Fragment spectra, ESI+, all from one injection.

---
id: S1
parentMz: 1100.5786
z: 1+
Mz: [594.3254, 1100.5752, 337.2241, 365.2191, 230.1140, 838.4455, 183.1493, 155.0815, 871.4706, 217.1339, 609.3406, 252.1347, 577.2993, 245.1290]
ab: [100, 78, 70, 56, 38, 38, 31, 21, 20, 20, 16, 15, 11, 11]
ion: [null, "C55H78N11O13+ precursor", "C17H29N4O3+", null, null, null, "C10H19N2O+", "C7H11N2O2+", null, "C13H17N2O+", null, "C12H18N3O3+", null, "C14H17N2O2+"]
Call: Ion formula C55H78N11O13+; adduct and structure open. Class: Carboxylic acids and derivatives. It comes off at 5.1 min.

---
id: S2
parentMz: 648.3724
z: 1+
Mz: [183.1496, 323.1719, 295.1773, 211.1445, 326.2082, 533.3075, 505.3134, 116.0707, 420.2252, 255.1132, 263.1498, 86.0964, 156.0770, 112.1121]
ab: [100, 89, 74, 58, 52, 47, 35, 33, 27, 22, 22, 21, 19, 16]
ion: ["C10H19N2O+", "C15H23N4O4+", "C14H23N4O3+", "C11H19N2O2+", null, "C26H41N6O6+ (C5H9NO2 lost)", "C25H41N6O5+ (C6H9NO3 lost)", "C5H10NO2+", "C20H30N5O5+", "C15H15N2O2+", null, "C5H12N+", "C6H10N3O2+", "C7H14N+"]
Call: C31H50N7O8+; most likely C31H49N7O8 as [M+H]+. No structure assigned. Class: Polypeptides. It comes off at 5.1 min.

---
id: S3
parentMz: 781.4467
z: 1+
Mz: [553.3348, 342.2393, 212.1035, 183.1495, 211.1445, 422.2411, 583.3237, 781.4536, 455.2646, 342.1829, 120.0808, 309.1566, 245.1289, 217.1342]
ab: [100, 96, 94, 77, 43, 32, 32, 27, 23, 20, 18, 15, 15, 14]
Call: Low-mass fragments fit 120.0808 C8H10N+. Possible markers: 120.0808 (phenylalanine immonium). It comes off at 5.1 min.

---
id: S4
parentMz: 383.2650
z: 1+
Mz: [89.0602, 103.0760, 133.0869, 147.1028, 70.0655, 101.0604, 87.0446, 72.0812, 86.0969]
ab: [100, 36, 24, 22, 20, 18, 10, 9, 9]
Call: Low-mass fragments fit 103.0760 C5H11O2+, 101.0604 C5H9O2+, 89.0602 C4H9O2+, 87.0446 C4H7O2+, 86.0969 C5H12N+, 72.0812 C4H10N+, 70.0655 C4H8N+. Possible markers: 89.0602 (polyethylene glycol unit), 70.0655 (proline immonium). It comes off at 5.1 min.

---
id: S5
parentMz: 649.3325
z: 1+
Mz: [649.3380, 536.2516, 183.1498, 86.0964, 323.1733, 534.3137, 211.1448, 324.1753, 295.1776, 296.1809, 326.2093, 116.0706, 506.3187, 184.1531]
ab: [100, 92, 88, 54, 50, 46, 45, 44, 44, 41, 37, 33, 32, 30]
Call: Low-mass fragments fit 116.0706 C5H10NO2+, 86.0964 C5H12N+. Possible markers: 86.0964 (leucine or isoleucine immonium). It comes off at 5.1 min.

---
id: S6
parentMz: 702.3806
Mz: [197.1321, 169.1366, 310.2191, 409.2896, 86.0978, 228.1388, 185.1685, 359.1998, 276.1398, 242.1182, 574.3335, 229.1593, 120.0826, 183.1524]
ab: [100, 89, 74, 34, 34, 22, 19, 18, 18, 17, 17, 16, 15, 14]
ion: ["C15H17+", null, "C10H28N7O4+", null, null, "C15H18NO+", null, null, null, "C15H16NO2+", null, "C16H21O+", null, null]
Call: C32H53N7NaO9+; most likely C32H53N7O9 as [M+Na]+. No structure assigned. Another ion of the same compound would help confirm this. It comes off at 5.1 min.

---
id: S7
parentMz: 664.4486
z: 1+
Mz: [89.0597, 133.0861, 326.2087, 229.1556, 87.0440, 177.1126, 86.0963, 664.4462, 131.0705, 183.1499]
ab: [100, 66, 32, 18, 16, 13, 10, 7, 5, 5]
ion: ["C4H9O2+", null, "C18H30O5+•", null, "C4H7O2+", "C8H17O4+", null, "C30H66NO14+ precursor", "C6H11O3+", null]
Call: Tentative composition C30H66NO14+. It comes off at 5.1 min.

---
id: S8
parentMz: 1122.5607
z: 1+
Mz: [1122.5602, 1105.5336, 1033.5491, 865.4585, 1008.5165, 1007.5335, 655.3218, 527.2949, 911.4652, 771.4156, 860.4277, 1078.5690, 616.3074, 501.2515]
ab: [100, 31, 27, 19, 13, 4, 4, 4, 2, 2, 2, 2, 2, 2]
ion: ["C55H77N11NaO13+ precursor", "C55H74N10NaO13+ (NH3 lost)", null, null, null, null, null, null, null, null, null, "C54H77N11NaO11+ (CO2 lost)", null, null]
Call: [M+Na]+ of C55H77N11O13; a weak lead is CCC(C)C(NC(=O)C1CCCN1C(=O)CNC(=O)C1CCCN1C(=O)C(Cc1ccccc1)NC(=O)C1CCCN1C(=O)C(Cc1ccc(O)cc1)NC(=O)C(N)C(C)C)C(=O)N1CCCC1C(=O)NC(CC(N)=O)C(=O)O or something close to it. Another ion of the same compound would help confirm this. It comes off at 5.1 min.

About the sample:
Sample origin: Escherichia coli
MS platform: Orbitrap ID-X
Preparation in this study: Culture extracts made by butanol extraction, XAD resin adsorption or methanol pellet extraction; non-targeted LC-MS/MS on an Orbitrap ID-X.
Extract: XAD resin
Method: Orbitrap ID-X LC-MS/MS
Title: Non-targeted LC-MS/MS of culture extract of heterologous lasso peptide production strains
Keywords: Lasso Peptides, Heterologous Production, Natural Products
